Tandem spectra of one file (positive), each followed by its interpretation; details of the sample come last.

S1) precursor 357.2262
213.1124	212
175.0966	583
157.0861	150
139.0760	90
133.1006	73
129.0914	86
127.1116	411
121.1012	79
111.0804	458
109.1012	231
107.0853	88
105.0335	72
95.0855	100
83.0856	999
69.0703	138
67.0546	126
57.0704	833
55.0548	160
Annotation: Ion formula probably C19H33O6+. RT = 288 s.
Peak assignments: 213.1124: C11H17O4+ (C8H16O2 lost); 175.0966: C8H15O4+ (C11H18O2 lost); 157.0861: C8H13O3+; 139.0760: C8H11O2+; 133.1006: C10H13+; 129.0914: C7H13O2+; 127.1116: C8H15O+; 121.1012: C9H13+; 111.0804: C7H11O+; 109.1012: C8H13+; 107.0853: C8H11+; 105.0335: C7H5O+; 95.0855: C7H11+; 83.0856: C6H11+; 69.0703: C5H9+; 67.0546: C5H7+; 57.0704: C4H9+; 55.0548: C4H7+

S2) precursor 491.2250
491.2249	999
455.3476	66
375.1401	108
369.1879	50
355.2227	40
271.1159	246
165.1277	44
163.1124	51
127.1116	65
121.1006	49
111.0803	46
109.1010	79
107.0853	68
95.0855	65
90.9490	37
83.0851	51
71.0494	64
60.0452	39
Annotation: Likely formula C24H36O9 ([M+Na]+, ion C24H36NaO9+). Likely class: Benzene and substituted derivatives. This scan alone may not settle the call. RT = 288 s.
Peak assignments: 491.2249: C24H36NaO9+ (precursor); 375.1401: C18H24NaO7+ (C6H12O2 lost); 369.1879: C17H30NaO7+ (C7H6O2 lost); 271.1159: C11H20NaO6+; 165.1277: C11H17O+; 163.1124: C11H15O+; 127.1116: C8H15O+; 121.1006: C9H13+; 111.0803: C7H11O+; 109.1010: C8H13+; 107.0853: C8H11+; 95.0855: C7H11+; 83.0851: C6H11+; 71.0494: C4H7O+

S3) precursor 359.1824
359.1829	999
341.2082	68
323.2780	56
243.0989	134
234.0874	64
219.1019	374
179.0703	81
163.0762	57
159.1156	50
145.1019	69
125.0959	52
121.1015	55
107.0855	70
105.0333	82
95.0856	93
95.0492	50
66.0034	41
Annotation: Ion formula probably C19H28NaO5+. RT = 289 s.
Peak assignments: 359.1829: C19H28NaO5+ (precursor); 243.0989: C13H16NaO3+ (C6H12O2 lost); 219.1019: C13H15O3+ (C6H13NaO2 lost); 179.0703: C10H11O3+ (C9H17NaO2 lost); 163.0762: C10H11O2+ (C9H17NaO3 lost); 145.1019: C11H13+; 125.0959: C8H13O+; 121.1015: C9H13+; 107.0855: C8H11+; 105.0333: C7H5O+; 95.0856: C7H11+; 95.0492: C6H7O+

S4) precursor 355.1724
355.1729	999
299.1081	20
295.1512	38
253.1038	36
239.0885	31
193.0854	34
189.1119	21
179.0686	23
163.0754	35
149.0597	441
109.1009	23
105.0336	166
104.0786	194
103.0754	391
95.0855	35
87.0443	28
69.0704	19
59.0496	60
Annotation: Ion formula probably C16H28NaO7+. This spectrum alone may not be enough to confirm it. RT = 289 s.
Peak assignments: 355.1729: C16H28NaO7+ (precursor); 295.1512: C14H24NaO5+ (C2H4O2 lost); 253.1038: C11H18NaO5+ (C5H10O2 lost); 239.0885: C10H16NaO5+ (C6H12O2 lost); 193.0854: C11H13O3+ (C5H15NaO4 lost); 189.1119: C9H17O4+ (C7H11NaO3 lost); 179.0686: C8H12NaO3+ (C8H16O4 lost); 163.0754: C10H11O2+ (C6H17NaO5 lost); 149.0597: C9H9O2+; 109.1009: C8H13+; 105.0336: C7H5O+; 103.0754: C5H11O2+; 95.0855: C7H11+; 87.0443: C4H7O2+; 69.0704: C5H9+; 59.0496: C3H7O+

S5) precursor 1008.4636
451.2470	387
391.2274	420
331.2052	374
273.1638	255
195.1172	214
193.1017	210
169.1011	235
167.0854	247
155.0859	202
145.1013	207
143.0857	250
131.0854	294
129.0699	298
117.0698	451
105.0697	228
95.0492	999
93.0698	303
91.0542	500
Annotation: Fragments with one fitting formula: 169.1011 C13H13+, 155.0859 C12H11+, 145.1013 C11H13+, 143.0857 C11H11+, 131.0854 C10H11+, 129.0699 C10H9+, 117.0698 C9H9+, 105.0697 C8H9+, 95.0492 C6H7O+, 93.0698 C7H9+, 91.0542 C7H7+. RT = 289 s

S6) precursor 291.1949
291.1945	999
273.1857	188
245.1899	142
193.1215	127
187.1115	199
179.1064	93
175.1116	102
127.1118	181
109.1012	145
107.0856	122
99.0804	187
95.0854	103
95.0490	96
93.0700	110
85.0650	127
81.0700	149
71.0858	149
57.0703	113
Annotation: The ion is C18H27O3+. RT = 290 s.
Peak assignments: 291.1945: C18H27O3+ (precursor); 273.1857: C18H25O2+ (H2O lost); 245.1899: C17H25O+ (CH2O2 lost); 193.1215: C12H17O2+ (C6H10O lost); 187.1115: C13H15O+ (C5H12O2 lost); 179.1064: C11H15O2+ (C7H12O lost); 175.1116: C12H15O+ (C6H12O2 lost); 127.1118: C8H15O+ (C10H12O2 lost); 109.1012: C8H13+ (C10H14O3 lost); 107.0856: C8H11+ (C10H16O3 lost); 99.0804: C6H11O+ (C12H16O2 lost); 95.0854: C7H11+ (C11H16O3 lost); 95.0490: C6H7O+ (C12H20O2 lost); 93.0700: C7H9+ (C11H18O3 lost); 85.0650: C5H9O+; 81.0700: C6H9+; 71.0858: C5H11+; 57.0703: C4H9+

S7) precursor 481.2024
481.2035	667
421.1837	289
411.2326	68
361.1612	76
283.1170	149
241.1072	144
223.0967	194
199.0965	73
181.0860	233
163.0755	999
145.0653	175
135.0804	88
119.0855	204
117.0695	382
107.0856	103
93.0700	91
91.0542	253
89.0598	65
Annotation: Ranked ion formulas (unconfirmed): C19H33N2O12+ (score 0.79, explains 84%). If right, neutral C19H32N2O12, [M+H]+. Under C19H33N2O12+: main product ions: 361.1612 C15H25N2O8+, 283.1170 C14H19O6+, 241.1072 C12H17O5+, 223.0967 C12H15O4+, 199.0965 C10H15O4+, 181.0860 C10H13O3+, 163.0755 C10H11O2+, 145.0653 C10H9O+, 135.0804 C9H11O+, 119.0855 C9H11+, 117.0695 C9H9+, 107.0856 C8H11+, 93.0700 C7H9+, 91.0542 C7H7+, 89.0598 C4H9O2+. RT = 291 s

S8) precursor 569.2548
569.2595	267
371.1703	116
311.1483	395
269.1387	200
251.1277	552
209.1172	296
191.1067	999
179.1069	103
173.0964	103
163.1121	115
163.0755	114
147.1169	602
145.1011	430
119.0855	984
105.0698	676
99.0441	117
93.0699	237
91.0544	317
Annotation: Ranked ion formulas (unconfirmed): C23H41N2O14+ (score 0.76, explains 100%); C35H37O7+ (score 0.09, explains 97%). Under C23H41N2O14+: fragments: 371.1703 C18H27O8+, 311.1483 C16H23O6+, 269.1387 C14H21O5+, 251.1277 C14H19O4+, 209.1172 C12H17O3+, 191.1067 C12H15O2+, 179.1069 C11H15O2+, 173.0964 C12H13O+, 163.1121 C11H15O+, 163.0755 C10H11O2+, 147.1169 C11H15+, 145.1011 C11H13+, 119.0855 C9H11+, 105.0698 C8H9+, 99.0441 C5H7O2+, 93.0699 C7H9+, 91.0544 C7H7+. RT = 291 s

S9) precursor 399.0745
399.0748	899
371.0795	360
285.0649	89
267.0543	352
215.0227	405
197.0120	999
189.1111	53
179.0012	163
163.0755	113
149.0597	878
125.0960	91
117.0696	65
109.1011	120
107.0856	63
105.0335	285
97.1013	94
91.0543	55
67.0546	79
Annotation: Precursor loses CO to 371.0795. Fragments with one fitting formula: 125.0960 C8H13O+, 117.0696 C9H9+, 109.1011 C8H13+, 107.0856 C8H11+, 97.1013 C7H13+, 91.0543 C7H7+, 67.0546 C5H7+. RT = 295 s

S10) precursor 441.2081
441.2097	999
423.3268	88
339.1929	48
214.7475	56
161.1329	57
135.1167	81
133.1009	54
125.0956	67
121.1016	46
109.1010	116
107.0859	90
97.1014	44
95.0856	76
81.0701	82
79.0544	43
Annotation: Ion formula probably C20H34NaO9+. This scan alone may not settle the call. RT = 295 s.
Peak assignments: 441.2097: C20H34NaO9+ (precursor); 161.1329: C12H17+; 135.1167: C10H15+; 133.1009: C10H13+; 125.0956: C8H13O+; 121.1016: C9H13+; 109.1010: C8H13+; 107.0859: C8H11+; 97.1014: C7H13+; 95.0856: C7H11+; 81.0701: C6H9+; 79.0544: C6H7+

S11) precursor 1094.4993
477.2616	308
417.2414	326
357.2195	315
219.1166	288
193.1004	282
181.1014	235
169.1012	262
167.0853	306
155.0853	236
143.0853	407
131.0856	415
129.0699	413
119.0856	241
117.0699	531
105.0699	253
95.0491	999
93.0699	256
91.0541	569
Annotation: Fragments with one fitting formula: 169.1012 C13H13+, 155.0853 C12H11+, 143.0853 C11H11+, 131.0856 C10H11+, 129.0699 C10H9+, 119.0856 C9H11+, 117.0699 C9H9+, 105.0699 C8H9+, 95.0491 C6H7O+, 93.0699 C7H9+, 91.0541 C7H7+. RT = 296 s

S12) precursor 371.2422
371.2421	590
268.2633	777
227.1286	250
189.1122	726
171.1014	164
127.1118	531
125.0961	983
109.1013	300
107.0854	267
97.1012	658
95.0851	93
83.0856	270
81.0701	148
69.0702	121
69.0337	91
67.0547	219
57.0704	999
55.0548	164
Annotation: Ion formula probably C20H35O6+. RT = 300 s.
Peak assignments: 371.2421: C20H35O6+ (precursor); 227.1286: C12H19O4+ (C8H16O2 lost); 189.1122: C9H17O4+ (C11H18O2 lost); 171.1014: C9H15O3+; 127.1118: C8H15O+; 125.0961: C8H13O+; 109.1013: C8H13+; 107.0854: C8H11+; 97.1012: C7H13+; 95.0851: C7H11+; 83.0856: C6H11+; 81.0701: C6H9+; 69.0702: C5H9+; 69.0337: C4H5O+; 67.0547: C5H7+; 57.0704: C4H9+; 55.0548: C4H7+

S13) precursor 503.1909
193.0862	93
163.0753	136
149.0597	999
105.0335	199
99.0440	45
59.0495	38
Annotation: Ion formula probably C26H31O10+. Likely class: Benzene and substituted derivatives. RT = 300 s.
Peak assignments: 193.0862: C11H13O3+; 163.0753: C10H11O2+; 149.0597: C9H9O2+; 105.0335: C7H5O+; 99.0440: C5H7O2+

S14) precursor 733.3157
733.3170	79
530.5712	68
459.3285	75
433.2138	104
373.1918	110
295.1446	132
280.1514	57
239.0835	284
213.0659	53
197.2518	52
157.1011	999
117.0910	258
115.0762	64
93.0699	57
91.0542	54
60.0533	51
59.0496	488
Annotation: Fragments with one fitting formula: 157.1011 C12H13+, 117.0910 C6H13O2+, 93.0699 C7H9+, 91.0542 C7H7+, 59.0496 C3H7O+. RT = 300 s

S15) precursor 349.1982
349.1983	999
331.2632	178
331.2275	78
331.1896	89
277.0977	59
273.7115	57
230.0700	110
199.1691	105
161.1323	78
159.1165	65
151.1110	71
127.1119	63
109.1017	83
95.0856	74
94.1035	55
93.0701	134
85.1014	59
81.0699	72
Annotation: Ion formula probably C18H30NaO5+. This ion alone may not settle the call. RT = 301 s.
Peak assignments: 349.1983: C18H30NaO5+ (precursor); 199.1691: C12H23O2+ (C6H7NaO3 lost); 161.1323: C12H17+ (C6H13NaO5 lost); 159.1165: C12H15+ (C6H15NaO5 lost); 151.1110: C10H15O+ (C8H15NaO4 lost); 127.1119: C8H15O+; 109.1017: C8H13+; 95.0856: C7H11+; 93.0701: C7H9+; 85.1014: C6H13+; 81.0699: C6H9+

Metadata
Species: Homo sapiens
Mass spectrometer: Q Exactive
Sample metadata: treatment: bacteriophage therapy with antibiotics; time: day 32; extract: ethanol-water (1:1); clinical group: Staphylococcus aureus device infection; material: nasal cavity swab; method: C18 reverse phase, positive ESI, Q Exactive
Title: Bacteriophage
